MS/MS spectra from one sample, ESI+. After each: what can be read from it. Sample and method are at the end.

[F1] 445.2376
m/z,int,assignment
105.071,2.9,
119.085,4.0,C9H11+
145.102,2.2,
159.081,2.2,
187.112,3.2,
193.087,4.4,
217.123,2.4,
229.120,2.4,
247.133,20.6,
248.134,3.7,
265.144,100.0,C15H21O4+
266.146,15.5,
267.151,2.9,
Identity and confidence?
Best ion formula, uncertain: C22H37O9+. Likely class: Prenol lipids. Retention 2.5 min.

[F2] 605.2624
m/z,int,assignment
153.057,7.9,
187.138,7.3,
197.114,8.7,
233.123,8.1,
249.113,25.3,C14H17O4+
250.113,10.4,
251.122,11.0,C12H20NaO4+
260.058,7.3,
265.140,18.5,
267.152,26.1,C13H24NaO4+
349.130,7.6,
365.136,100.0,
366.132,9.3,
372.186,8.4,
382.245,7.9,
434.667,7.9,
453.262,7.6,
482.153,9.0,
489.286,9.0,
503.264,9.3,
521.692,11.2,
542.779,8.1,
555.259,7.9,
590.319,11.0,
599.013,7.6,
602.215,11.2,
602.723,9.8,
603.204,8.4,
What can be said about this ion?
Best ion formula, uncertain: C29H42NaO12+. This ion alone may not settle the call. Retention 2.6 min.

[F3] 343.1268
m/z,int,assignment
105.033,58.4,C7H5O+
106.036,9.6,
109.028,4.4,C6H5O2+
109.066,5.4,C7H9O+
110.033,7.9,
127.038,8.7,
140.048,4.4,
147.981,4.8,
163.076,100.0,
164.078,27.7,
168.053,5.6,
181.049,43.9,C9H9O4+
182.054,4.8,
183.057,5.2,
185.164,7.9,C10H21N2O+
197.058,4.6,
199.055,9.1,
200.141,4.2,C12H19NNa+
213.164,7.9,
227.060,4.6,
256.094,4.6,
279.050,4.8,
282.017,4.8,
289.143,4.6,
306.203,4.8,
325.088,8.5,
326.101,5.6,C13H21NNaO5S+ (NH3 lost)
341.195,13.5,
What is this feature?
Best ion formula, uncertain: C13H24N2NaO5S+. The call may need more than this one scan. Retention 2.7 min.

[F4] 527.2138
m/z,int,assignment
100.981,8.5,
105.036,9.9,
110.035,10.2,
123.066,8.8,C4H11O4+
125.060,16.2,C7H9O2+
137.063,10.6,
137.095,12.7,C9H13O+
138.033,9.2,
153.056,25.3,
154.059,19.0,
155.060,9.2,
180.083,11.3,
181.049,100.0,C9H9O4+
181.106,11.6,C7H17O5+
185.081,46.8,C9H13O4+
199.061,19.4,C9H11O5+
274.093,9.5,
280.163,9.2,
317.306,8.8,
321.132,9.5,C17H21O6+
323.198,8.8,C22H27O2+
325.090,8.8,C15H17O8+
343.103,33.4,C15H19O9+
349.676,8.8,
369.159,9.5,
371.143,8.8,
465.744,9.9,
497.820,9.5,
Annotation?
Best ion formula, uncertain: C25H35O12+. This ion alone may not settle the call. Retention 3.2 min.

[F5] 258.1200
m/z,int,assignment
105.033,46.8,C7H5O+
106.036,3.9,
107.039,2.8,
114.075,2.5,
117.090,3.1,
127.006,2.4,
130.073,2.8,
130.984,2.5,
131.087,2.8,
137.995,2.4,
145.060,2.3,
157.118,3.0,
161.992,2.4,
163.075,100.0,C10H11O2+ (C4H5N3 lost)
164.079,16.9,
164.148,2.7,
165.079,4.0,
197.013,4.2,
197.086,2.7,
202.173,2.5,
215.025,2.9,
228.104,3.3,
239.128,43.8,
240.130,15.5,
241.132,4.5,
241.158,2.8,
255.729,2.4,
256.192,2.4,
Identity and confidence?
Best ion formula, uncertain: C14H16N3O2+. Retention 4.0 min.

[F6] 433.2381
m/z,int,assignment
99.045,4.0,
101.059,5.3,C5H9O2+
111.044,19.0,C6H7O2+
112.046,3.6,
113.061,9.8,C6H9O2+
119.089,3.7,
127.075,11.7,C7H11O2+
129.054,7.5,C6H9O3+
133.083,3.9,
139.008,4.6,
147.088,4.2,
155.071,100.0,C8H11O3+
156.071,5.3,
173.078,16.8,C8H13O4+
199.096,8.5,C10H15O4+
209.072,3.6,
217.107,30.1,C10H17O5+
228.130,3.7,
261.133,15.0,C12H21O6+
303.182,3.9,
306.134,3.9,
335.258,4.2,
336.143,4.2,
345.149,5.5,C16H25O8+ (C5H12O lost)
371.176,5.2,
389.181,38.1,C18H29O9+ (C3H8 lost)
390.185,14.5,
397.217,5.8,C21H33O7+ (2 H2O lost)
Annotation?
Best ion formula, uncertain: C21H37O9+. Retention 4.0 min.

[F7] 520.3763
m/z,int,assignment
104.107,42.1,C5H14NO+
105.034,12.8,C7H5O+
108.041,4.5,
117.092,11.8,C6H13O2+
118.091,4.5,
125.000,17.3,C2H6O4P+
133.063,4.9,C9H9O+
149.024,5.4,C8H5O3+
159.100,4.7,C8H15O3+
163.075,64.6,C10H11O2+
164.079,9.5,
165.120,4.5,
184.074,100.0,
185.077,11.3,
191.078,5.5,
221.117,18.5,C13H17O3+
225.114,4.5,
265.105,9.9,
323.147,5.2,
369.134,8.0,
480.491,4.9,
498.463,4.7,
499.001,4.5,
502.333,13.7,
503.222,5.2,
503.335,5.5,
504.836,5.5,
517.305,5.2,
Best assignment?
Best ion formula, uncertain: C27H55NO6P+. Retention 5.6 min.

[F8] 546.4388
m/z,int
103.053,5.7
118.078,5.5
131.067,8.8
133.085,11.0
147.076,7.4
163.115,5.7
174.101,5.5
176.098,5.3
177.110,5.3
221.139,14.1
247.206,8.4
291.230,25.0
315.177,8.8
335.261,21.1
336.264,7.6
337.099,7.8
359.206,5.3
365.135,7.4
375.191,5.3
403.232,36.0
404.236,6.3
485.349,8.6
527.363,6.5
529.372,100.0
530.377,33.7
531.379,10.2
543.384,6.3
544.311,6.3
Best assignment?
Best ion formula, uncertain: C30H60NO7+. A better scan would help confirm this. Some main peaks are unassigned, so the spectrum may be mixed. Retention 6.4 min.

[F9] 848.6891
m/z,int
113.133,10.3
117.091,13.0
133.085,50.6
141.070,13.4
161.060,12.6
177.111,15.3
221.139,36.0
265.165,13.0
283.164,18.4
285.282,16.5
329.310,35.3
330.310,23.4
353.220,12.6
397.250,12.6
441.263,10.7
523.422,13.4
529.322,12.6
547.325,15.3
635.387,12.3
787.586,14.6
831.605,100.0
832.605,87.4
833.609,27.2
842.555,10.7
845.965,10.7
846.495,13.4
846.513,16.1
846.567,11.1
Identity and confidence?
Best ion formula, uncertain: C46H94N3O10+. This ion alone may not settle the call. Retention 7.2 min.

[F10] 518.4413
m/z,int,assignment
109.102,9.9,C8H13+
122.109,7.0,
125.091,14.2,
171.105,6.4,
189.114,18.0,
212.018,6.1,
221.187,6.1,C15H25O+
225.147,6.7,C13H21O3+
227.057,7.3,
227.128,89.0,C12H19O4+
228.131,23.8,
243.126,14.5,
245.139,100.0,C12H21O5+
246.143,20.1,
309.269,9.9,
313.274,82.3,C19H37O3+
314.276,24.4,
331.284,11.9,C19H39O4+
357.764,6.7,
440.310,6.4,
478.123,6.4,
481.347,16.9,
482.360,18.0,
483.370,51.5,
484.371,36.6,
485.377,7.8,
497.406,6.7,
503.401,7.8,
Which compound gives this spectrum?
Best ion formula, uncertain: C29H60NO6+. Retention 7.8 min.

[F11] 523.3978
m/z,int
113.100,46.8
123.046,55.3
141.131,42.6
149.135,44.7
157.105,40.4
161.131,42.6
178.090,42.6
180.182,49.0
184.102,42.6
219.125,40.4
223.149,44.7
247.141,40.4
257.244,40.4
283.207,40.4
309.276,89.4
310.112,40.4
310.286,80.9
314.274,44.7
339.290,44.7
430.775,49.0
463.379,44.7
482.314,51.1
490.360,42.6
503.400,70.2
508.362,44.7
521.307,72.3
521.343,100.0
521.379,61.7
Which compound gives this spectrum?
Best ion formula, uncertain: C29H56NaO6+. This ion alone may not settle the call. Retention 7.9 min.

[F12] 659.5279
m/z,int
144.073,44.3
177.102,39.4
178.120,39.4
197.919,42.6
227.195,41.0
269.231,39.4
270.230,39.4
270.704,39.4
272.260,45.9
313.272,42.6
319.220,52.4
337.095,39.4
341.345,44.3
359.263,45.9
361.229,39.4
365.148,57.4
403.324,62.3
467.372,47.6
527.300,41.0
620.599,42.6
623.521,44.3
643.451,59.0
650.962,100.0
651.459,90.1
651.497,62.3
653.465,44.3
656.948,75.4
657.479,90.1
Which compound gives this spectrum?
Best ion formula, uncertain: C41H71O6+. Retention 8.2 min.

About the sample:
Source: Homo sapiens
MS platform: maXis
Sample metadata: material: skin swab
Title: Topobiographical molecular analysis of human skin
